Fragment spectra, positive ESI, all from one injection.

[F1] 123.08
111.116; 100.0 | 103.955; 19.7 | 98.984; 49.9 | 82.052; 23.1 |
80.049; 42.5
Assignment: By mass alone: 80.049 C5H6N+. No formula scored well. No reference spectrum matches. tR 2.3 min.

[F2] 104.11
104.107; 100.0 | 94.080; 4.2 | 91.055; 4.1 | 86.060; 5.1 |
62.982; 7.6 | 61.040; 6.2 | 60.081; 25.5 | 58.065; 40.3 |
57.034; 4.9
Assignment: No formula scored well. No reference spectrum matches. tR 3.0 min.

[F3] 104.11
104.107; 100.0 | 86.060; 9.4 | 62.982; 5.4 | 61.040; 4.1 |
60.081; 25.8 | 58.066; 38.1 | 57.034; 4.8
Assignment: No formula scored well. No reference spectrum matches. tR 0.7 min.

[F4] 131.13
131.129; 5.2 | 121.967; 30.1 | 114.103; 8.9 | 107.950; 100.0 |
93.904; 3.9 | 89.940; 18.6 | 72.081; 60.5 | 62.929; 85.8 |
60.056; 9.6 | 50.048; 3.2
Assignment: By mass alone: 114.103 C5H12N3+, 72.081 C4H10N+. No formula scored well. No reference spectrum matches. tR 1.5 min.

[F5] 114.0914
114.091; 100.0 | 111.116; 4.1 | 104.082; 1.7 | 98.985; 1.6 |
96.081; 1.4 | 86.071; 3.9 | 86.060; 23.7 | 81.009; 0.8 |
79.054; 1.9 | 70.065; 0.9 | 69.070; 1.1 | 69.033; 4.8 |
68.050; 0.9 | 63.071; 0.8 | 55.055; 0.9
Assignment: By mass alone: 96.081 C6H10N+, 86.071 C3H8N3+, 86.060 C4H8NO+, 69.033 C4H5O+. No formula scored well. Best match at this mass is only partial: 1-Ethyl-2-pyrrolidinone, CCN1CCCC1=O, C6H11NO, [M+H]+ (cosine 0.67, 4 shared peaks). tR 1.3 min.

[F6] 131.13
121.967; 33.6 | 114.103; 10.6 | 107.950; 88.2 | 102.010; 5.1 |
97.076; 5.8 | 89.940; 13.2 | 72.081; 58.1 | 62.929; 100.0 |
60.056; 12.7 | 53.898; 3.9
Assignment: By mass alone: 114.103 C5H12N3+, 72.081 C4H10N+. No formula scored well. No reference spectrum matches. tR 0.2 min.

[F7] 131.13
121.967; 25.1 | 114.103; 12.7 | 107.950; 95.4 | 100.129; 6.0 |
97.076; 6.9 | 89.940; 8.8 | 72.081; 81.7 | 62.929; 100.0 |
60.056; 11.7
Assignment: By mass alone: 114.103 C5H12N3+, 72.081 C4H10N+. No formula scored well. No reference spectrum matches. tR 2.3 min.

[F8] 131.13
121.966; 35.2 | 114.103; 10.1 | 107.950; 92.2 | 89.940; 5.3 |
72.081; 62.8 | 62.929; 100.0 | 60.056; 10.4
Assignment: By mass alone: 114.103 C5H12N3+, 72.081 C4H10N+. No formula scored well. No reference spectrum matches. tR 3.1 min.

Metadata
Species: Homo sapiens
Mass spectrometer: Q Exactive
Method: pHILIC, Q Exactive, positive mode MS/MS
Clinical group: resistant hypertension patients
Smoking: NonSmoker
Material: urine
Extract: chloroform/methanol/water (1:3:1)
Title: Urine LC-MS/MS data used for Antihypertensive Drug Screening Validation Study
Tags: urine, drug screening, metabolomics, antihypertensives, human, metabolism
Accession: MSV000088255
